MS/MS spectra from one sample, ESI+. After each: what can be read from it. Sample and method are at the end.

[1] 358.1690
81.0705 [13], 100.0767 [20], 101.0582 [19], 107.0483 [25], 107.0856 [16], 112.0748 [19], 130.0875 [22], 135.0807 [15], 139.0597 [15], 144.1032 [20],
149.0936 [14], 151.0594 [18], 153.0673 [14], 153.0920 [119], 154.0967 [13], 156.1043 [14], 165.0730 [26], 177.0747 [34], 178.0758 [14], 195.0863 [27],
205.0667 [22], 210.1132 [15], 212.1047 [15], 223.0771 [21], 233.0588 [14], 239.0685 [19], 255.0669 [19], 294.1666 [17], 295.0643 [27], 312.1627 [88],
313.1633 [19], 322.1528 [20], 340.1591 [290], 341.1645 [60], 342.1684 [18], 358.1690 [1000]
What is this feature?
Ion C18H21FN5O2+, likely [M+H]+ of C18H20FN5O2; structure open. A better scan would help confirm this. RT = 3.0 min.
Assigned peaks: 81.0705: C6H9+; 100.0767: C5H10NO+; 107.0856: C8H11+; 135.0807: C9H11O+; 153.0920: C9H13O2+; 205.0667: C12H10FO2+; 223.0771: C15H11O2+; 255.0669: C13H8FN4O+; 312.1627: C17H19FN5+; 340.1591: C18H19FN5O+; 358.1690: C18H21FN5O2+ precursor

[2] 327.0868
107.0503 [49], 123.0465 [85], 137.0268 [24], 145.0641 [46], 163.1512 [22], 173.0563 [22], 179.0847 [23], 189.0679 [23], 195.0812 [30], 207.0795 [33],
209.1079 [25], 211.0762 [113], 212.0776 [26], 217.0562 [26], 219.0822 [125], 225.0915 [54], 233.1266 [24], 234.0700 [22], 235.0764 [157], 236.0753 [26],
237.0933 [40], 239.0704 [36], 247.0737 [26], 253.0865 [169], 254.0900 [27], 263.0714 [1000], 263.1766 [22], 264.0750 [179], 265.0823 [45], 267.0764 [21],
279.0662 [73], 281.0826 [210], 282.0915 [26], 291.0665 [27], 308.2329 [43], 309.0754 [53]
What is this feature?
Ion C18H15O6+, likely [M+H]+ of C18H14O6; structure open. RT = 3.0 min.
Assigned peaks: 107.0503: C7H7O+; 145.0641: C10H9O+; 211.0762: C14H11O2+; 225.0915: C15H13O2+; 235.0764: C16H11O2+; 253.0865: C16H13O3+; 263.0714: C17H11O3+; 279.0662: C17H11O4+; 281.0826: C17H13O4+; 309.0754: C18H13O5+

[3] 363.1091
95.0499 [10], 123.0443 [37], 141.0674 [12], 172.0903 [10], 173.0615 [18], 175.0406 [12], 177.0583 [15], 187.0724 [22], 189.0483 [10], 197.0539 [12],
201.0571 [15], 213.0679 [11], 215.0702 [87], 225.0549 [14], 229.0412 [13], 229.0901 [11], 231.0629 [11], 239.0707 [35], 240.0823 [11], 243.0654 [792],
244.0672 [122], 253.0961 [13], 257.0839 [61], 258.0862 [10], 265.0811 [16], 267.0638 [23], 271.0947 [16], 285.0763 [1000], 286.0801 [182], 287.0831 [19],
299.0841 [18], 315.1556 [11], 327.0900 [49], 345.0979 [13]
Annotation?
Ion C18H19O8+, likely [M+H]+ of C18H18O8; structure open. RT = 3.2 min.
Assigned peaks: 215.0702: C13H11O3+; 243.0654: C14H11O4+; 285.0763: C16H13O5+

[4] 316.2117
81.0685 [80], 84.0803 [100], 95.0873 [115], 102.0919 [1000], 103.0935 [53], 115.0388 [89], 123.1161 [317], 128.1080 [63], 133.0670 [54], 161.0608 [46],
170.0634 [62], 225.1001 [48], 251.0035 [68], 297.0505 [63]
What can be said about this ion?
Ion C16H30NO5+, likely [M+H]+ of C16H29NO5; structure open. Class: Fatty Acyls. RT = 2.6 min.
Ranked candidates for C16H29NO5 [M+H]+: COC(=O)CCC(=O)OCCN1C(C)(C)CC(O)CC1(C)C (11%); CC1(C)CC(OC(=O)CCCC(=O)O)CC(C)(C)N1CCO (in silico) (3%); COC(=O)CCC(=O)OC1CC(C)(C)N(CCO)C(C)(C)C1 (in silico) (3%); none of these (83%)
Assigned peaks: 84.0803: C5H10N+; 102.0919: C5H12NO+; 115.0388: C5H7O3+; 123.1161: C9H15+; 128.1080: C7H14NO+; 161.0608: C10H9O2+

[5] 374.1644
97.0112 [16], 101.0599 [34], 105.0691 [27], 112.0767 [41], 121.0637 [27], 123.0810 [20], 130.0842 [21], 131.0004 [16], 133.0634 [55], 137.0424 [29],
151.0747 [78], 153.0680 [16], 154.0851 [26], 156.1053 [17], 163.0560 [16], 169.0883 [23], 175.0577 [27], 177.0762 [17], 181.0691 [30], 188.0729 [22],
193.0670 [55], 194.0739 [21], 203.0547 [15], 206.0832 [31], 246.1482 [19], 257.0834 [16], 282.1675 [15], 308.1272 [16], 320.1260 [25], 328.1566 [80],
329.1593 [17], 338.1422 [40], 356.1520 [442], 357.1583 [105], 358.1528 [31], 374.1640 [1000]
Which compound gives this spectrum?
Ion C17H28NO6S+, likely [M+H]+ of C17H27NO6S; structure open. RT = 2.4 min.
Assigned peaks: 101.0599: C5H9O2+; 105.0691: C8H9+; 112.0767: C6H10NO+; 123.0810: C8H11O+; 137.0424: C8H9S+; 151.0747: C9H11O2+; 175.0577: C11H11S+; 181.0691: C10H13OS+; 246.1482: C15H20NO2+; 328.1566: C16H26NO4S+; 338.1422: C17H24NO4S+; 356.1520: C17H26NO5S+; 374.1640: C17H28NO6S+ precursor

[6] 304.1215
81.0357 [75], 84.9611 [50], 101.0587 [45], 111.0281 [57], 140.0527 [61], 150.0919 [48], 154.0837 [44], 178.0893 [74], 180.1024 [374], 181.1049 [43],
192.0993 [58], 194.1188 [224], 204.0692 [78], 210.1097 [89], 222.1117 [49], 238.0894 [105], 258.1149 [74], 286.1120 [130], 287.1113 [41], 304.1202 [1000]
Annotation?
Losses from the precursor: H2O to 286.1120, CH2O2 to 258.1149. Candidate ion formulas, none certain: C13H22NO5S+, score 0.63. If right, neutral C13H21NO5S, [M+H]+. Assuming C13H22NO5S+: fragment formulas: 286.1120 C13H20NO4S+, 258.1149 C12H20NO3S+, 238.0894 C12H16NO2S+, 222.1117 C12H16NO3+, 204.0692 C8H14NO3S+, 194.1188 C11H16NO2+, 180.1024 C10H14NO2+, 178.0893 C7H16NO2S+, 150.0919 C9H12NO+, 140.0527 C7H10NS+, 111.0281 C2H7O5+. RT = 1.3 min

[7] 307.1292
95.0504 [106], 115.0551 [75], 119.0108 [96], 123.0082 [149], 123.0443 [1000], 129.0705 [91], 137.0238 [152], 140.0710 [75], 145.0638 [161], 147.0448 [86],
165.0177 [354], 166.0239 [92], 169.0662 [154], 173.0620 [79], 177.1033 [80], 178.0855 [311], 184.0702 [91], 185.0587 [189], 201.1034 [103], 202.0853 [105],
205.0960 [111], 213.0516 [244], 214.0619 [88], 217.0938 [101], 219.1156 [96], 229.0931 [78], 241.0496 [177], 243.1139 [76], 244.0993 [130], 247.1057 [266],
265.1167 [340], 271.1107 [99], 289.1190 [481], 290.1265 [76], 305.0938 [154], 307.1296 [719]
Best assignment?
Tentative composition C15H19N2O5+. RT = 3.1 min.
Assigned peaks: 115.0551: C9H7+; 129.0705: C10H9+; 137.0238: C7H5O3+; 140.0710: C7H10NO2+; 147.0448: C9H7O2+; 165.0177: C8H5O4+; 177.1033: C10H13N2O+; 178.0855: C10H12NO2+; 201.1034: C12H13N2O+; 213.0516: C8H9N2O5+; 243.1139: C14H15N2O2+; 289.1190: C15H17N2O4+; 307.1296: C15H19N2O5+ precursor

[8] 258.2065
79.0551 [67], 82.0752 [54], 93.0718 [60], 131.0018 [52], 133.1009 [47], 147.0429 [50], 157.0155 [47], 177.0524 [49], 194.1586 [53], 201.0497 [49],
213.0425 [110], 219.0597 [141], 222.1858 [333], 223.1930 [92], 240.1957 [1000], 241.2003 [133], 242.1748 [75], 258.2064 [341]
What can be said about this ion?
Ion C14H28NO3+, likely [M+H]+ of C14H27NO3; structure open. RT = 3.1 min.
Assigned peaks: 79.0551: C6H7+; 133.1009: C10H13+; 222.1858: C14H24NO+; 240.1957: C14H26NO2+; 242.1748: C13H24NO3+; 258.2064: C14H28NO3+ precursor

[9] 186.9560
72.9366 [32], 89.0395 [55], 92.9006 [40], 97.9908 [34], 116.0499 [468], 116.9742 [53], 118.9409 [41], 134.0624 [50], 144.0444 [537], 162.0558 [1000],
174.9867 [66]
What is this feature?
Unassigned. RT = 1.7 min

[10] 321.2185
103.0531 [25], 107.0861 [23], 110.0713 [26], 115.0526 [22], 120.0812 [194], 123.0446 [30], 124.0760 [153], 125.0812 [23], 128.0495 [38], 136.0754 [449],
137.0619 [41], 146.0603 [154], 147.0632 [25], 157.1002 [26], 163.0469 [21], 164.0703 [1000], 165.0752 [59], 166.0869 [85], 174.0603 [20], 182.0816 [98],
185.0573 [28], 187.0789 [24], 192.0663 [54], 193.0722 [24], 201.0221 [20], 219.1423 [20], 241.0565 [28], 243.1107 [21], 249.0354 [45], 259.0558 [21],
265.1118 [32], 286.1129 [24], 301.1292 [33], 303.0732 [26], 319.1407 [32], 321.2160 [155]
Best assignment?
Tentative composition C18H29N2O3+. RT = 3.3 min.
Assigned peaks: 120.0812: C8H10N+; 124.0760: C7H10NO+; 136.0754: C8H10NO+; 146.0603: C9H8NO+; 164.0703: C9H10NO2+; 166.0869: C9H12NO2+; 182.0816: C9H12NO3+; 192.0663: C10H10NO3+; 321.2160: C18H29N2O3+ precursor

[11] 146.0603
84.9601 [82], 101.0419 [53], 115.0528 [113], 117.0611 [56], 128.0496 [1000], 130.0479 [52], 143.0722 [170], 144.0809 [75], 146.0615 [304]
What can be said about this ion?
The ion is C9H8NO+. A better scan would help confirm this. RT = 1.5 min.
Assigned peaks: 128.0496: C9H6N+; 146.0615: C9H8NO+ precursor

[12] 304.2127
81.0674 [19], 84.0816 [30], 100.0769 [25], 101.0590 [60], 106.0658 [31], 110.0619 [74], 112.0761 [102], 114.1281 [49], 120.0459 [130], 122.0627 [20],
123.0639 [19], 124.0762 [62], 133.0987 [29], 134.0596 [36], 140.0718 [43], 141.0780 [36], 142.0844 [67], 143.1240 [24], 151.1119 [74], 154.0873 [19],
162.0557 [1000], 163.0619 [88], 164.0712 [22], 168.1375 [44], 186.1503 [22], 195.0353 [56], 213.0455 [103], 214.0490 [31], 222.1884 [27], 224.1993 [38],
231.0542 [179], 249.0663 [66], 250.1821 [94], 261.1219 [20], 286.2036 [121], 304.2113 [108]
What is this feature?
The ion is C15H30NO5+. A better scan would help confirm this. RT = 3.1 min

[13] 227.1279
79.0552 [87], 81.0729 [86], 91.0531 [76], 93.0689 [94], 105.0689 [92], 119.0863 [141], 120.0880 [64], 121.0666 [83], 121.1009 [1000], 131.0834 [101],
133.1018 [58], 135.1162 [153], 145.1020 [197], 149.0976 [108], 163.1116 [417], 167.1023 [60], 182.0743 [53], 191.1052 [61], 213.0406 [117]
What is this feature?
[M+H]+ of C12H18O4; a weak lead is 12-hydroxyjasmonic acid, O=C(O)CC1CCC(=O)C1CC=CCCO or something close to it. Class: Fatty Acyls. A better scan would help confirm this. RT = 3.1 min.
Ranked candidates for C12H18O4 [M+H]+: 12-hydroxyjasmonic acid, O=C(O)CC1CCC(=O)C1CC=CCCO (49%); 4'-hydroxyjasmonic acid, CC(O)C=CCC1C(=O)CCC1CC(=O)O (7%); 8-hydroxyjasmonic acid, CCC=CC(O)C1C(=O)CCC1CC(=O)O (3%); none of these (41%)
Assigned peaks: 79.0552: C6H7+; 119.0863: C9H11+; 121.1009: C9H13+; 133.1018: C10H13+; 135.1162: C10H15+; 145.1020: C11H13+; 163.1116: C11H15O+

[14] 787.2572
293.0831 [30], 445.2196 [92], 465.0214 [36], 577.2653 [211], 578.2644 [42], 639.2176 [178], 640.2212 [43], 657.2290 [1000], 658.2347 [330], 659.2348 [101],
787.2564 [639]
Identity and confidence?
Tentative composition C31H44N6O16P+. Class: Organooxygen compounds. RT = 2.7 min.
Ranked candidates for C31H44N6O16P [M]+: CC1Nc2nc(N)[nH]c(=O)c2[N+]2=CN(c3ccc(CC(O)C(O)C(O)COC4OC(COP(=O)(O)OC(CCC(=O)O)C(=O)O)C(O)C4O)cc3)C(C)C12 (30%); none of these (70%)

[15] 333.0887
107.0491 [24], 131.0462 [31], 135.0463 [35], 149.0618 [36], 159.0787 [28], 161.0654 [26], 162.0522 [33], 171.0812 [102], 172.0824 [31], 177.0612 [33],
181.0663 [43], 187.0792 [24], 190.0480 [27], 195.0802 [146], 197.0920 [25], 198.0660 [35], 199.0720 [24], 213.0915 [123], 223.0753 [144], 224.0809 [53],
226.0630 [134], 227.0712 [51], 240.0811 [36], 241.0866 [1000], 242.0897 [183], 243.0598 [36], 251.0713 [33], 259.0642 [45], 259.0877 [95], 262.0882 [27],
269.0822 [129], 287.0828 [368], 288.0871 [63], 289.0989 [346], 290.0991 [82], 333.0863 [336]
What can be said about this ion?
Tentative composition C19H13N2O4+. A better scan would help confirm this. RT = 3.0 min

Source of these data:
Species: Ceratotherium simum simum
MS platform: maXis
Study design: Untargeted metabolomics of fecal extracts from southern white rhinoceros sampled as numbered animals and wells.
Extract: methanol
Method: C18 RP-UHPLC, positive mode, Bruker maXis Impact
Material: feces
Dataset: SD Zoo - TheWilds - Maxis
